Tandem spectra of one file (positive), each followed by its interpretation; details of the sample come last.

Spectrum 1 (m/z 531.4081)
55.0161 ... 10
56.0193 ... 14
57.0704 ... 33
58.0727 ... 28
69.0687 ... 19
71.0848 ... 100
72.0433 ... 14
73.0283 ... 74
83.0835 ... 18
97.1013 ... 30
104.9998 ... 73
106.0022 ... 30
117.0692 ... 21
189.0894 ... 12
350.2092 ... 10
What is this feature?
C30H59O5S+; most likely C30H58O5S as [M+H]+. No structure assigned. Estimated probability 0.74. Eluted at 614 s.
Structure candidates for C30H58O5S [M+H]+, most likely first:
Didodecyl 3,3'-sulphinylbispropionate, CCCCCCCCCCCCOC(=O)CC[S+]([O-])CCC(=O)OCCCCCCCCCCCC (46%)
none of these (54%)
Annotated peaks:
57.0704: C4H9+
71.0848: C5H11+
73.0283: C3H5O2+
97.1013: C7H13+
104.9998: C3H5O2S+
117.0692: C9H9+

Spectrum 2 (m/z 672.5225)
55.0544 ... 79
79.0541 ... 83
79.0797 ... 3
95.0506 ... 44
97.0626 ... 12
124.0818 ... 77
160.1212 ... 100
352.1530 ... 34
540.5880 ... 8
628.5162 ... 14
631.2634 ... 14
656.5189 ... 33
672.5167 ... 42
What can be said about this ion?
Fragments with one fitting formula: 79.0541 C6H7+, 55.0544 C4H7+. Eluted at 613 s.

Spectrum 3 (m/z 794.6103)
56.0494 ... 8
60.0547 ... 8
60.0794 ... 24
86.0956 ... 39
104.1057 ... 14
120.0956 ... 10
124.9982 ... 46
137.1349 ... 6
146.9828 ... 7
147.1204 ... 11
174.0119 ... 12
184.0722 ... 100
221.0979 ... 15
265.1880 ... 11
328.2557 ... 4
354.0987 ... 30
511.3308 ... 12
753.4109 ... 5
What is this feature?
Composition C46H85NO7P+; not identified further. This scan alone may not settle the call. Eluted at 617 s.

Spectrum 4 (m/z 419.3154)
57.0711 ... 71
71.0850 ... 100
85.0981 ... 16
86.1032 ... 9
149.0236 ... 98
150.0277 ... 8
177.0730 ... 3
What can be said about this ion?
[M+H]+ of C26H42O4; a weak lead is Diisononyl phthalate, CC(C)CCCCCCOC(=O)c1ccccc1C(=O)OCCCCCCC(C)C or something close to it. This scan alone may not settle the call. Estimated probability 0.65. Eluted at 617 s.
Structure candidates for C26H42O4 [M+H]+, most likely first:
Diisononyl phthalate, CC(C)CCCCCCOC(=O)c1ccccc1C(=O)OCCCCCCC(C)C (34%)
Bis(3,5,5-trimethylhexyl) phthalate, CC(CCOC(=O)c1ccccc1C(=O)OCCC(C)CC(C)(C)C)CC(C)(C)C (8%)
CC(C)CCCCCCCOC(=O)c1ccccc1C(=O)OCCCCCC(C)C (6%)
Dinonyl phthalate, CCCCCCCCCOC(=O)c1ccccc1C(=O)OCCCCCCCCC (3%)
bis(2,6-dimethylheptyl) benzene-1,2-dicarboxylate, CC(C)CCCC(C)COC(=O)c1ccccc1C(=O)OCC(C)CCCC(C)C (3%)
none of these (46%)
Annotated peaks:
71.0850: C5H11+
149.0236: C8H5O3+

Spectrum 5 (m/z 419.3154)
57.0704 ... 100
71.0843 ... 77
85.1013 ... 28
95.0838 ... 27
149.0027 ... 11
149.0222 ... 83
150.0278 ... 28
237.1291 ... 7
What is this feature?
Composition C26H43O4+; not identified further. This scan alone may not settle the call. Eluted at 614 s.

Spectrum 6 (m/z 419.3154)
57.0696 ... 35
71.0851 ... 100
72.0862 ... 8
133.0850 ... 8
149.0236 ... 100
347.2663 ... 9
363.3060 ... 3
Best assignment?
Ranked ion formulas (unconfirmed): C26H43O4+ (score 0.88, explains 79%). The first would be C26H42O4 as [M+H]+. If C26H43O4+: main product ions: 149.0236 C8H5O3+, 71.0851 C5H11+, 57.0696 C4H9+. Eluted at 615 s.

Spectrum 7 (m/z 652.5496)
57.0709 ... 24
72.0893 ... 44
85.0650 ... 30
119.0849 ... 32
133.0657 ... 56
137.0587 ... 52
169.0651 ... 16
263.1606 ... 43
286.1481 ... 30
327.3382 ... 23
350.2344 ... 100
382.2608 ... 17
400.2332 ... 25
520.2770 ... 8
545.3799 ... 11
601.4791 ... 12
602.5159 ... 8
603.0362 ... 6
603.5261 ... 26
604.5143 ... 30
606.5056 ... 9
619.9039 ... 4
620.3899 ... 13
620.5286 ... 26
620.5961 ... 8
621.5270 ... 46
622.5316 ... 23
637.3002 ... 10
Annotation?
Tentative composition C39H74NO6+. This scan alone may not settle the call. Eluted at 614 s.

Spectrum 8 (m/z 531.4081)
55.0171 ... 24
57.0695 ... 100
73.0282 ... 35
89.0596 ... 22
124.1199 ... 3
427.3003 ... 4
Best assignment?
[M+H]+ of C30H58O5S; a weak lead is Didodecyl 3,3'-sulphinylbispropionate, CCCCCCCCCCCCOC(=O)CC[S+]([O-])CCC(=O)OCCCCCCCCCCCC or something close to it. Estimated probability 0.60. Eluted at 616 s.
Structure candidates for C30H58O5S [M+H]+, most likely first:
Didodecyl 3,3'-sulphinylbispropionate, CCCCCCCCCCCCOC(=O)CC[S+]([O-])CCC(=O)OCCCCCCCCCCCC (60%)
none of these (40%)
Annotated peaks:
55.0171: C3H3O+
57.0695: C4H9+
73.0282: C3H5O2+

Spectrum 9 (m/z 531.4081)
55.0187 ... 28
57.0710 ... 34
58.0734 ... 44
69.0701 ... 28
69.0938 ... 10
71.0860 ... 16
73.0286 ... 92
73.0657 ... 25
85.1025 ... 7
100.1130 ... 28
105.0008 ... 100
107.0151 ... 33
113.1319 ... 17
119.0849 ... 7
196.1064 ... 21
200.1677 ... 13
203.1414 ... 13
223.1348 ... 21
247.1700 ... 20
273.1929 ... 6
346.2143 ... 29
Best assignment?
C30H59O5S+; most likely C30H58O5S as [M+H]+. No structure assigned. Estimated probability 0.71. Eluted at 616 s.
Structure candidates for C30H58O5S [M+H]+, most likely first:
Didodecyl 3,3'-sulphinylbispropionate, CCCCCCCCCCCCOC(=O)CC[S+]([O-])CCC(=O)OCCCCCCCCCCCC (46%)
CCCCCCCCCCCCOC(=O)CCSCCC(OCCCCCCCCCCCC)=[O+][O-] (4%)
none of these (50%)
Annotated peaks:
55.0187: C3H3O+
69.0701: C5H9+
71.0860: C5H11+
73.0286: C3H5O2+
73.0657: C4H9O+
105.0008: C3H5O2S+
113.1319: C8H17+
119.0849: C9H11+
223.1348: C10H23O3S+
247.1700: C16H23O2+

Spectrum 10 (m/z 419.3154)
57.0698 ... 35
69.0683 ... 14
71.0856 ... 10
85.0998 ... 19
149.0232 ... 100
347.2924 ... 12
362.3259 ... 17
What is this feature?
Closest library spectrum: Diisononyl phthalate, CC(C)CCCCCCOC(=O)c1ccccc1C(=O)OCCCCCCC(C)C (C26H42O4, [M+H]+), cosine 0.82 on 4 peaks; too weak to name it. Ranked ion formulas (unconfirmed): C26H43O4+ (score 0.58, explains 65%). The first would be C26H42O4 as [M+H]+. If C26H43O4+: assigned ions: 347.2924 C23H39O2+, 149.0232 C8H5O3+, 71.0856 C5H11+, 57.0698 C4H9+. Eluted at 618 s.

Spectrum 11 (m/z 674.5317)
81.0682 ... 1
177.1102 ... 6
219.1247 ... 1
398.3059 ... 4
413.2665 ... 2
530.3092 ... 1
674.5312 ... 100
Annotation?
Composition C39H73NNaO6+; not identified further. This ion alone may not settle the call. Eluted at 617 s.

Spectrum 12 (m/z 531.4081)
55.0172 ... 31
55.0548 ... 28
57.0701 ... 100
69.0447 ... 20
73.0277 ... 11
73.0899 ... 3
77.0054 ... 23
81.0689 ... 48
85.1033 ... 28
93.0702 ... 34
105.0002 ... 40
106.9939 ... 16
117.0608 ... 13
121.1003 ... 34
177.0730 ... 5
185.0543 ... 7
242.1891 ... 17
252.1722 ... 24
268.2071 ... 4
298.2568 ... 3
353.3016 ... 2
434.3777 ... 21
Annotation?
[M+H]+ of C30H58O5S; probably Didodecyl 3,3'-sulphinylbispropionate, CCCCCCCCCCCCOC(=O)CC[S+]([O-])CCC(=O)OCCCCCCCCCCCC or a near isomer. Estimated probability 0.72. Eluted at 614 s.
Structure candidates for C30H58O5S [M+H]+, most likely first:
Didodecyl 3,3'-sulphinylbispropionate, CCCCCCCCCCCCOC(=O)CC[S+]([O-])CCC(=O)OCCCCCCCCCCCC (72%)
none of these (28%)
Annotated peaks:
55.0172: C3H3O+
55.0548: C4H7+
57.0701: C4H9+
73.0277: C3H5O2+
77.0054: C2H5OS+
81.0689: C6H9+
93.0702: C7H9+
105.0002: C3H5O2S+
121.1003: C9H13+
177.0730: C11H13S+
252.1722: C15H24O3+•

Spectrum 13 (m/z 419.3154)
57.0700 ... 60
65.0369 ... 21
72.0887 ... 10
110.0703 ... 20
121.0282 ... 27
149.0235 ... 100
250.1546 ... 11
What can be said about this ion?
C26H43O4+; most likely C26H42O4 as [M+H]+. No structure assigned. Estimated probability 0.96. Eluted at 614 s.
Structure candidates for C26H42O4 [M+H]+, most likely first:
Diisononyl phthalate, CC(C)CCCCCCOC(=O)c1ccccc1C(=O)OCCCCCCC(C)C (25%)
Bis(3,5,5-trimethylhexyl) phthalate, CC(CCOC(=O)c1ccccc1C(=O)OCCC(C)CC(C)(C)C)CC(C)(C)C (9%)
CC(C)CCCCCCCCOC(=O)c1ccccc1C(=O)OCCCCC(C)C (9%)
CC(C)CCCCCCCOC(=O)c1ccccc1C(=O)OCCCCCC(C)C (7%)
Octyl decyl phthalate, CCCCCCCCCCOC(=O)c1ccccc1C(=O)OCCCCCCCC (5%)
none of these (45%)
Annotated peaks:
57.0700: C4H9+
121.0282: C7H5O2+
149.0235: C8H5O3+

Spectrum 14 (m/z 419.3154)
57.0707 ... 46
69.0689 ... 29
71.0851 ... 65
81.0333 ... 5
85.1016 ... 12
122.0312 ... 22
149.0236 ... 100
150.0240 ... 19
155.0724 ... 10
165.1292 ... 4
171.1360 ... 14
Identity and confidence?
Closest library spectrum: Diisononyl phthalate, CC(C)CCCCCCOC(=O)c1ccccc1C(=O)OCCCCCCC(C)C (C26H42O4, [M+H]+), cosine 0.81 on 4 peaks; too weak to name it. Ranked ion formulas (unconfirmed): C26H43O4+ (score 0.86, explains 65%). If C26H43O4+: fragment formulas: 149.0236 C8H5O3+, 85.1016 C6H13+, 81.0333 C5H5O+, 71.0851 C5H11+, 69.0689 C5H9+, 57.0707 C4H9+. Eluted at 615 s.

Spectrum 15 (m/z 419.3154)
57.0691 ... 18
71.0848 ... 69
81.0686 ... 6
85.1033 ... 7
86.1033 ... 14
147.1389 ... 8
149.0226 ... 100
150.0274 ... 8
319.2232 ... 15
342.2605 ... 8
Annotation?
[M+H]+ of C26H42O4; a weak lead is Diisononyl phthalate, CC(C)CCCCCCOC(=O)c1ccccc1C(=O)OCCCCCCC(C)C or something close to it. This scan alone may not settle the call. Estimated probability 0.65. Eluted at 613 s.
Structure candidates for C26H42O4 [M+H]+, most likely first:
Diisononyl phthalate, CC(C)CCCCCCOC(=O)c1ccccc1C(=O)OCCCCCCC(C)C (34%)
Bis(3,5,5-trimethylhexyl) phthalate, CC(CCOC(=O)c1ccccc1C(=O)OCCC(C)CC(C)(C)C)CC(C)(C)C (8%)
CC(C)CCCCCCCOC(=O)c1ccccc1C(=O)OCCCCCC(C)C (6%)
Dinonyl phthalate, CCCCCCCCCOC(=O)c1ccccc1C(=O)OCCCCCCCCC (3%)
bis(2,6-dimethylheptyl) benzene-1,2-dicarboxylate, CC(C)CCCC(C)COC(=O)c1ccccc1C(=O)OCC(C)CCCC(C)C (3%)
none of these (46%)
Annotated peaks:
57.0691: C4H9+
71.0848: C5H11+
149.0226: C8H5O3+

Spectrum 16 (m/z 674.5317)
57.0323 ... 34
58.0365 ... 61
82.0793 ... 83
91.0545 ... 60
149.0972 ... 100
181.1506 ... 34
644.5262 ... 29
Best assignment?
Tentative composition C39H73NNaO6+. This ion alone may not settle the call. Eluted at 617 s.

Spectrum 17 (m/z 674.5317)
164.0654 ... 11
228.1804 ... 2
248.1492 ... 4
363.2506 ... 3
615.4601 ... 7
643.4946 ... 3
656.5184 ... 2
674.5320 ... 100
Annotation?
Composition C39H73NNaO6+; not identified further. This ion alone may not settle the call. Eluted at 617 s.

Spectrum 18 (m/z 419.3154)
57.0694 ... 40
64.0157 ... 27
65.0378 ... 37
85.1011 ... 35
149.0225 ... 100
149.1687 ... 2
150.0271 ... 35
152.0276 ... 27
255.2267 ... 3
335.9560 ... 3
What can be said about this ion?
C26H43O4+; most likely C26H42O4 as [M+H]+. No structure assigned. Estimated probability 0.79. Eluted at 618 s.
Structure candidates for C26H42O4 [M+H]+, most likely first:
Octyl decyl phthalate, CCCCCCCCCCOC(=O)c1ccccc1C(=O)OCCCCCCCC (8%)
Dinonyl phthalate, CCCCCCCCCOC(=O)c1ccccc1C(=O)OCCCCCCCCC (7%)
Diisononyl phthalate, CC(C)CCCCCCOC(=O)c1ccccc1C(=O)OCCCCCCC(C)C (5%)
bis(2-ethylheptyl) benzene-1,2-dicarboxylate, CCCCCC(CC)COC(=O)c1ccccc1C(=O)OCC(CC)CCCCC (3%)
none of these (77%)
Annotated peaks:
57.0694: C4H9+
65.0378: C5H5+
85.1011: C6H13+
149.0225: C8H5O3+

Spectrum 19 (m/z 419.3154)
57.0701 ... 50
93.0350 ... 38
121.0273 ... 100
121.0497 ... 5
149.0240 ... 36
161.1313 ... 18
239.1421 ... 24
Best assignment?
C26H43O4+; most likely C26H42O4 as [M+H]+. No structure assigned. This scan alone may not settle the call. Estimated probability 0.93. Eluted at 617 s.
Structure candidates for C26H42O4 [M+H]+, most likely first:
Diisononyl phthalate, CC(C)CCCCCCOC(=O)c1ccccc1C(=O)OCCCCCCC(C)C (30%)
Bis(3,5,5-trimethylhexyl) phthalate, CC(CCOC(=O)c1ccccc1C(=O)OCCC(C)CC(C)(C)C)CC(C)(C)C (6%)
Octyl decyl phthalate, CCCCCCCCCCOC(=O)c1ccccc1C(=O)OCCCCCCCC (5%)
Dinonyl phthalate, CCCCCCCCCOC(=O)c1ccccc1C(=O)OCCCCCCCCC (3%)
CC(C)CCCCCCCOC(=O)c1ccccc1C(=O)OCCCCCC(C)C (3%)
none of these (53%)
Annotated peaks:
57.0701: C4H9+
121.0273: C7H5O2+
121.0497: C4H9O4+
149.0240: C8H5O3+

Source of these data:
Species: Tunicata
MS platform: 6545 Q-TOF LC/MS
Preparation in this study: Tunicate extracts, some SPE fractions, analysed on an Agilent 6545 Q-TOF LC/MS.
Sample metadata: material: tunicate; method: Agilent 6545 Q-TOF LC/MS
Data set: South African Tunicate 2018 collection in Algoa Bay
